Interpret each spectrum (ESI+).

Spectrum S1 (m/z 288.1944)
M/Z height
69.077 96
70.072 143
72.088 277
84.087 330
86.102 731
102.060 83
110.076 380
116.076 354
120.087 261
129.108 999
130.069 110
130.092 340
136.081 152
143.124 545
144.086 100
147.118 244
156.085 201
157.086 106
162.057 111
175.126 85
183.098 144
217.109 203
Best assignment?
Ion formula C13H26N3O4+; adduct and structure open. This scan alone may not settle the call. Much of the strong signal is not assigned to this ion. Retention 2.8 min.

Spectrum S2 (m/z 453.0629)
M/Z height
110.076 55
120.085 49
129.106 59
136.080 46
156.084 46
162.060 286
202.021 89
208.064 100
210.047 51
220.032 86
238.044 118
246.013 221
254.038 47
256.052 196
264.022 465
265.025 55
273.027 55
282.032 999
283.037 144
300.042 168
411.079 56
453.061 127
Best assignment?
Ranked ion formulas (unconfirmed): C18H17N2O10S+ (score 0.20, explains 90%). Retention 2.6 min.

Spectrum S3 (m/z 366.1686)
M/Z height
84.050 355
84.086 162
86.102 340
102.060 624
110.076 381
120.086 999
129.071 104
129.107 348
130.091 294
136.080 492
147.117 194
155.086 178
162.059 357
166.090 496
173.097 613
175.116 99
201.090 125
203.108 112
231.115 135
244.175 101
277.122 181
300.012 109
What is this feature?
Peaks explained: 173.097 C12H13O+, 147.117 C11H15+. Ion formula C17H24N3O6+; adduct and structure open. Much of the strong signal is not assigned to this ion. Retention 2.7 min.

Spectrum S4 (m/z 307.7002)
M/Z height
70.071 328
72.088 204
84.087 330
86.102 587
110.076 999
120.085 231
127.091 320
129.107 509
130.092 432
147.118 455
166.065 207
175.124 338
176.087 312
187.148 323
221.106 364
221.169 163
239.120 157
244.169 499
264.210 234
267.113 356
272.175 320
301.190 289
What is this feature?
No confident match or formula. Retention 2.8 min.

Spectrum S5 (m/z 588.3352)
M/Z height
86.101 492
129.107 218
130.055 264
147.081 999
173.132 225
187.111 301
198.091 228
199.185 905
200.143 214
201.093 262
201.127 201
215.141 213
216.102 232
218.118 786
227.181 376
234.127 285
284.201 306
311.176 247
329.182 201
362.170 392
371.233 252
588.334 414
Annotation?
Likely formula C25H45N7O9 ([M+H]+, ion C25H46N7O9+). This scan alone may not settle the call. (p = 0.80). Retention 2.8 min.

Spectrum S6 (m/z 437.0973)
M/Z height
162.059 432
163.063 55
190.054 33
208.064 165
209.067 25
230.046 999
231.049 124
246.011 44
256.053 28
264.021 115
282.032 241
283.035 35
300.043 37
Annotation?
Ion formula probably C20H18N2NaO8+. (p = 0.87). Retention 2.6 min.

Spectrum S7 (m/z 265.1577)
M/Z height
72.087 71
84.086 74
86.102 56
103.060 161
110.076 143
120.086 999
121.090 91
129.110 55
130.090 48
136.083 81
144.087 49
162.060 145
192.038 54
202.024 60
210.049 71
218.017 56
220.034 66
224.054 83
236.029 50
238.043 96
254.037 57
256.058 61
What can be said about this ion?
Ion formula probably C14H21N2O3+. Much of the strong signal is not assigned to this ion. Retention 2.7 min.

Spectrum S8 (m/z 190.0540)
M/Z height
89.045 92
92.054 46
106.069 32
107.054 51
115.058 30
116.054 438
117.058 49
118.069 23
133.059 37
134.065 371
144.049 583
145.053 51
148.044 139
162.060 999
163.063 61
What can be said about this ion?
Likely metal adduct ion. (p = 0.68). Retention 2.6 min.

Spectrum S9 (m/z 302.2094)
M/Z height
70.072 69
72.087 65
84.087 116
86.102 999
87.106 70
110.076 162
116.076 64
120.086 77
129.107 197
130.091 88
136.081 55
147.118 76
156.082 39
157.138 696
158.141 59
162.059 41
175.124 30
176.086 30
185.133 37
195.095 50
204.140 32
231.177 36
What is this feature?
Ion formula probably C14H28N3O4+. This scan alone may not settle the call. Much of the strong signal is not assigned to this ion. Retention 2.8 min.

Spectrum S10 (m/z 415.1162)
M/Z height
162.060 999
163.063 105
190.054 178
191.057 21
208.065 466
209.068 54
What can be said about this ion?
Ion formula C20H19N2O8+; adduct and structure open. Retention 2.7 min.

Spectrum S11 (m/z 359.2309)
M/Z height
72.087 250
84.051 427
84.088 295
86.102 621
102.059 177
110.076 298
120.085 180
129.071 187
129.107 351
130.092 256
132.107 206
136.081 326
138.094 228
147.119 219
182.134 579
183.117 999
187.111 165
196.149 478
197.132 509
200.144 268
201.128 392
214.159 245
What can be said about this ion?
Ion formula probably C16H31N4O5+. This scan alone may not settle the call. Much of the strong signal is not assigned to this ion. Retention 2.9 min.

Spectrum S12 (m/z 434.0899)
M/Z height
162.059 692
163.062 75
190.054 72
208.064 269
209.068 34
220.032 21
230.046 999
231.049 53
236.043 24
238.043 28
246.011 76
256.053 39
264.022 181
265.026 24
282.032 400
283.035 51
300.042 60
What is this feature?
Ranked ion formulas (unconfirmed): C15H20N3O10S+ (score 0.17, explains 100%). Retention 2.6 min.

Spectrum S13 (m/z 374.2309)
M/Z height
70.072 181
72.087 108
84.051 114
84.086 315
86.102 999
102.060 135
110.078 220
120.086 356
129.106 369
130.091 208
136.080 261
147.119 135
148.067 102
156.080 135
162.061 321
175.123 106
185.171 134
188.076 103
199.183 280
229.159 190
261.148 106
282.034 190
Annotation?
Ion formula probably C17H32N3O6+. This scan alone may not settle the call. Much of the strong signal is not assigned to this ion. Retention 2.7 min.

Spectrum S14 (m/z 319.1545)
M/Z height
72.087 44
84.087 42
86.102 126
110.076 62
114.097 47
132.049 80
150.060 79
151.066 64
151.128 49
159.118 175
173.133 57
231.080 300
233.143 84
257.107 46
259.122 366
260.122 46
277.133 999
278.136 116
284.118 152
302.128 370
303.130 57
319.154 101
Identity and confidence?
Ion formula probably C14H19N6O3+. This scan alone may not settle the call. (p = 0.68). Retention 2.8 min.

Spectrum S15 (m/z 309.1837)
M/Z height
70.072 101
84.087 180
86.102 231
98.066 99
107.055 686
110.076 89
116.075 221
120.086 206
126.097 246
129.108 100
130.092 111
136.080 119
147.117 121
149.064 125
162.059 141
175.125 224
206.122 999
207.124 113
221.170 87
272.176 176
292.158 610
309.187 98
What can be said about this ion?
Ion formula probably C16H25N2O4+. This scan alone may not settle the call. Much of the strong signal is not assigned to this ion. Retention 2.8 min.

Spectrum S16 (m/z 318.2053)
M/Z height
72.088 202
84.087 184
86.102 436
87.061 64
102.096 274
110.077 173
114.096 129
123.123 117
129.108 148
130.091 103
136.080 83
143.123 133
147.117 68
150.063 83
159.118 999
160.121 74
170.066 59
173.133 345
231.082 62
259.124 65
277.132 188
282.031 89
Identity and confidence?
Ion formula probably C14H28N3O5+. This scan alone may not settle the call. Much of the strong signal is not assigned to this ion. Retention 2.9 min.

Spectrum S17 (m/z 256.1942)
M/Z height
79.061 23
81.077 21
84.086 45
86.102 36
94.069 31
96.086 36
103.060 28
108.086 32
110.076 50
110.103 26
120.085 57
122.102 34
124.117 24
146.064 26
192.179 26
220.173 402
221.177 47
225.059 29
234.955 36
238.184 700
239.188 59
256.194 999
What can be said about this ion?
Ion formula probably C14H26NO3+. This scan alone may not settle the call. Retention 2.9 min.

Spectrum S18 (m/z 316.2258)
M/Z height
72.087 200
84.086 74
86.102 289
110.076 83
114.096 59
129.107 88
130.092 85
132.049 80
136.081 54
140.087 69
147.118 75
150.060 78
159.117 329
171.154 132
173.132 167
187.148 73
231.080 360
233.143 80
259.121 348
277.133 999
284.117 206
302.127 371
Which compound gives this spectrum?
Ion formula probably C15H30N3O4+. This scan alone may not settle the call. Much of the strong signal is not assigned to this ion. Retention 2.8 min.

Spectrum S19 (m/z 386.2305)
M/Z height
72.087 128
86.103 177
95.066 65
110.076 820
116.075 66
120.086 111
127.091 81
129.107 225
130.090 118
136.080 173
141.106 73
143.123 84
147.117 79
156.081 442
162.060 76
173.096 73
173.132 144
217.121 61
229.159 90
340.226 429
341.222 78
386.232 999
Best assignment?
Ion formula probably C18H32N3O6+. This scan alone may not settle the call. Retention 2.8 min.

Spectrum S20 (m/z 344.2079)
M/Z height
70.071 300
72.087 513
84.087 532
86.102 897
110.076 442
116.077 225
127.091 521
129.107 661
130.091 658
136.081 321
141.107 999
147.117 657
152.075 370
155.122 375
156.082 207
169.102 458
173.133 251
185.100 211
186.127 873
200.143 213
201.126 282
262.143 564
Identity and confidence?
No confident match or formula. Retention 2.8 min.

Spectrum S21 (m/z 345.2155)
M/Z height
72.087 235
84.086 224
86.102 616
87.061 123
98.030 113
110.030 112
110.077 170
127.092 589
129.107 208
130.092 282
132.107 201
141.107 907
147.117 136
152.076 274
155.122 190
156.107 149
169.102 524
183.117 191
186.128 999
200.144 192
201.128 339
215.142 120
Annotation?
Ion formula probably C15H29N4O5+. This scan alone may not settle the call. Much of the strong signal is not assigned to this ion. Retention 2.9 min.

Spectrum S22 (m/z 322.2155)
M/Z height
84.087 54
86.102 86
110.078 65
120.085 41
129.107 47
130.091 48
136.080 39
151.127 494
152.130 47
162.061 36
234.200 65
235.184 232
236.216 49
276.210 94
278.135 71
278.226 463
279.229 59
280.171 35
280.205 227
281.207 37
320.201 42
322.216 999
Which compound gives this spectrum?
Precursor loses C2H2O to 280.205, CO2 to 278.226, CH2O2 to 276.210. Retention 2.8 min.

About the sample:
Source: Mus musculus
MS platform: impact
Run details: time: day 64 post-infection; extract: 50% methanol; infection phase: post; latitude and longitude as deposited: 32.84 N, 117.26 W; method: LC-MS C18 positive ESI, maXis Impact; health: Chagas disease (infected); treatment: Trypanosoma cruzi infection (CL+Luc); material: feces
